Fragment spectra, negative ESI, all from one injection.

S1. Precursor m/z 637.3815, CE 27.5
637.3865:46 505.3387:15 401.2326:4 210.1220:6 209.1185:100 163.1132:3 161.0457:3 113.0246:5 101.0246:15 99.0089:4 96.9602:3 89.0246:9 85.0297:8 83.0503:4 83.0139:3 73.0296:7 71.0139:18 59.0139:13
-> Ion C31H57O13-, likely [M-H]- of C31H58O13; structure open.
Peak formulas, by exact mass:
- 59.0139 C2H3O2-
- 71.0139 C3H3O2-
- 73.0296 C3H5O2-
- 83.0503 C5H7O-
- 85.0297 C4H5O2-
- 89.0246 C3H5O3-
- 101.0246 C4H5O3-
- 113.0246 C5H5O3-
- 209.1185 C12H17O3-
- 505.3387 C26H49O9- loss of C5H8O4
- 637.3865 C31H57O13- precursor

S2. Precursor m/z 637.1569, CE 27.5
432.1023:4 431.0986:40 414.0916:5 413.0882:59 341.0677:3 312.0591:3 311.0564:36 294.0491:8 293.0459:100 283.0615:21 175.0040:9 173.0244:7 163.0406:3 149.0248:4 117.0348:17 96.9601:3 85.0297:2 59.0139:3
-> Tentatively COc1cc(C=CC(=O)OC2C(c3c(O)cc4oc(-c5ccc(O)cc5)cc(=O)c4c3O)OC(CO)C(O)C2O)cc(OC)c1O or a related isomer (C32H30O14, [M-H]-). Likely class: Flavonoids.
Peak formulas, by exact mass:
- 117.0348 C8H5O-
- 149.0248 C8H5O3-
- 283.0615 C16H11O5-
- 293.0459 C17H9O5-
- 311.0564 C17H11O6-
- 413.0882 C21H17O9-
- 431.0986 C21H19O10-
Chance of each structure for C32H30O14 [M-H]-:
- COc1cc(C=CC(=O)OC2C(c3c(O)cc4oc(-c5ccc(O)cc5)cc(=O)c4c3O)OC(CO)C(O)C2O)cc(OC)c1O (15%)
- COc1cc(C=CC(=O)OC2C(c3c(O)cc(O)c4c(=O)cc(-c5ccc(O)cc5)oc34)OC(CO)C(O)C2O)cc(OC)c1O (in silico) (6%)
- something else (79%)

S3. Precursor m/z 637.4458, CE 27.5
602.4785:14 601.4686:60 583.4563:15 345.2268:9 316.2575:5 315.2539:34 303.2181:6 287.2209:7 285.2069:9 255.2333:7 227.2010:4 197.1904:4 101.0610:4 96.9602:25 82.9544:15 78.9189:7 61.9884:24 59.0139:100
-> Mass differences fit HCl to 601.4686. By mass alone: 59.0139 C2H3O2-.

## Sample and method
Organism listed for the study: Rhynchosia volubilis
Acquired on: Q Exactive
Project: Reference metabolome of Rhynchosia volubilis, several tissues, redundant spectra removed
